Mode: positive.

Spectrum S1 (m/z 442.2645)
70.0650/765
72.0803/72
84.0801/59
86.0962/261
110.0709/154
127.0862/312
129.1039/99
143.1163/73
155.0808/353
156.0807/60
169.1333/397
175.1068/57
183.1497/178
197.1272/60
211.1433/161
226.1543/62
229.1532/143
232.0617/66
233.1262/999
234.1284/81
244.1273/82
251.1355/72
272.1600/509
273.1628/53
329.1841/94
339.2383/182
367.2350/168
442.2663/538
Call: Tentatively CCC(C)C(N)C(=O)N1CCCC1C(=O)NCC(=O)NC(C(=O)NCC(=O)O)C(C)C or a related isomer (C20H35N5O6, [M+H]+). Class: Polypeptides. It comes off at 3.2 min.
Annotated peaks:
- m/z 70.0650 C4H8N+
- m/z 72.0803 C4H10N+
- m/z 84.0801 C5H10N+
- m/z 86.0962 C5H12N+
- m/z 110.0709 C5H8N3+
- m/z 127.0862 C6H11N2O+
- m/z 155.0808 C7H11N2O2+
- m/z 156.0807 C11H10N+
- m/z 169.1333 C9H17N2O+
- m/z 175.1068 C7H15N2O3+
- m/z 197.1272 C10H17N2O2+
- m/z 226.1543 C11H20N3O2+
- m/z 272.1600 C12H22N3O4+ (loss of C8H14N2O2)
- m/z 339.2383 C17H31N4O3+ (loss of C3H5NO3)
- m/z 442.2663 C20H36N5O6+ precursor

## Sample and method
MS platform: impact
Preparation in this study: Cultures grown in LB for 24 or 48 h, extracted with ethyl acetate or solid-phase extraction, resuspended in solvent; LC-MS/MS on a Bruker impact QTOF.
Run type: medium control
Extract: solid-phase extraction
Medium: LB
Time: 24 h
Study: Burkholderia trimethoprim LB
Keywords: Burkholderia, Trimethoprim
